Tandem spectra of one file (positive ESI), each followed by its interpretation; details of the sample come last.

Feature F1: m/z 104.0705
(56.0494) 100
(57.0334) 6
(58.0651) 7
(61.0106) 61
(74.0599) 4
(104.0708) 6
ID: Ion C4H10NO2+, likely [M+H]+ of C4H9NO2; structure open. Estimated probability 0.86. Elutes at 775 s. Energy setting: 50.
Possible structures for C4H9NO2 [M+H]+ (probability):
- (3-aminooxetan-3-yl)methanol, NC1(CO)COC1 11%
- something else 89%
Peak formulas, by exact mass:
- 104.0708 precursor
- 74.0599 C3H8NO+ loss of CH2O
- 58.0651 C3H8N+ loss of CH2O2
- 57.0334 C3H5O+ loss of CH5NO
- 56.0494 C3H6N+ loss of CH4O2

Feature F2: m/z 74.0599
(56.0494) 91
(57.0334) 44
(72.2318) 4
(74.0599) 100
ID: The ion is C3H8NO+. Estimated probability 1.00. Elutes at 772 s. Energy setting: 50.
Possible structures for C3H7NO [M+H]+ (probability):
- 2-aminoprop-2-en-1-ol, C=C(N)CO 28%
- Propanamide, CCC(N)=O 13%
- Aminoacetone, CC(=O)CN 9%
- N-Methylacetamide, CNC(C)=O 9%
- 3-aminoprop-2-en-1-ol, NC=CCO 7%
- something else 34%
Peak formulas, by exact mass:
- 74.0599 precursor
- 57.0334 C3H5O+ loss of NH3
- 56.0494 C3H6N+ loss of H2O

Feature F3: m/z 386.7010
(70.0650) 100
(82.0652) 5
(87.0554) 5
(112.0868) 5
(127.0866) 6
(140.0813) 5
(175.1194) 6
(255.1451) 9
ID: Low-mass fragments fit 140.0813 C6H10N3O+, 127.0866 C6H11N2O+, 70.0650 C4H8N+. Often a marker: 70.0650 (proline immonium); isomers are possible. Formula: undetermined. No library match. The spectrum may be mixed. Elutes at 775 s. Energy setting: 50.

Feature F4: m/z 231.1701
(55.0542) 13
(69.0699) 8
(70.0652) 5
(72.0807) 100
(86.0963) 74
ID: Tentatively ValylIsoleucine, CCC(C)C(NC(=O)C(N)C(C)C)C(=O)O or a related isomer (C11H22N2O3, [M+H]+). Class: Carboxylic acids and derivatives. Estimated probability 0.55. Elutes at 773 s. Energy setting: 50.
Peak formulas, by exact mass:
- 86.0963 C5H12N+ loss of C6H11NO3
- 72.0807 C4H10N+ loss of C7H13NO3
- 70.0652 C4H8N+ loss of C7H15NO3
- 69.0699 C5H9+ loss of C6H14N2O3
- 55.0542 C4H7+ loss of C7H16N2O3

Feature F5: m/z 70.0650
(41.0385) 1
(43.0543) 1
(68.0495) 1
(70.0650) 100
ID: The ion is C4H8N+. Possibly formed in the source. Estimated probability 0.99. Elutes at 772 s. Energy setting: 50.
Peak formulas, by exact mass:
- 70.0650 precursor
- 43.0543 C3H7+ loss of HCN
- 41.0385 C3H5+ loss of CH3N

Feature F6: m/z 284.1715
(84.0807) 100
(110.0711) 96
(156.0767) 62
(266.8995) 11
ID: Likely lysylhistidine, NCCCCC(N)C(=O)NC(Cc1cnc[nH]1)C(=O)O or a close isomer (C12H21N5O3, [M+H]+). Class: Carboxylic acids and derivatives. Estimated probability 0.71. Elutes at 772 s. Energy setting: 50.
Possible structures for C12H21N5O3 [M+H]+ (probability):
- lysylhistidine, NCCCCC(N)C(=O)NC(Cc1cnc[nH]1)C(=O)O 71%
- something else 29%
Peak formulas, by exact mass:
- 156.0767 C6H10N3O2+ loss of C6H12N2O
- 110.0711 C5H8N3+ loss of C7H14N2O3
- 84.0807 C5H10N+

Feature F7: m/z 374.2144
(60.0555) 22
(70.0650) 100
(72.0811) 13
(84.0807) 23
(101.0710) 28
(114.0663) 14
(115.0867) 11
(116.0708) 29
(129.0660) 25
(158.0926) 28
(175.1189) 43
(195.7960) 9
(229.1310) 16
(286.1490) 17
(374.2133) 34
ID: Ion C14H28N7O5+, likely [M+H]+ of C14H27N7O5; structure open. Estimated probability 0.84. Elutes at 774 s. Energy setting: 50.
Peak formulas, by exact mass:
- 374.2133 precursor
- 175.1189 C6H15N4O2+ loss of C8H13N3O3
- 158.0926 C6H12N3O2+
- 129.0660 C5H9N2O2+
- 116.0708 C5H10NO2+
- 115.0867 C5H11N2O+
- 114.0663 C4H8N3O+
- 101.0710 C4H9N2O+
- 84.0807 C5H10N+
- 72.0811 C4H10N+
- 70.0650 C4H8N+

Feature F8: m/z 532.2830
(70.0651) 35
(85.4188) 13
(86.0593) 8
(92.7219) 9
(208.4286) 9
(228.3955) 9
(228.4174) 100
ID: Best ion formula, uncertain: C20H38N9O8+. This scan alone may not settle the call. Much of the strong signal is not assigned to this ion. Elutes at 774 s. Energy setting: 50.

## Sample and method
Organism: Escherichia coli
Instrument: Thermo Orbitrap Exploris 240
Time: 4 h
Material: culture supernatant
Strain: clinical isolate
Dose: 4x MIC
Project: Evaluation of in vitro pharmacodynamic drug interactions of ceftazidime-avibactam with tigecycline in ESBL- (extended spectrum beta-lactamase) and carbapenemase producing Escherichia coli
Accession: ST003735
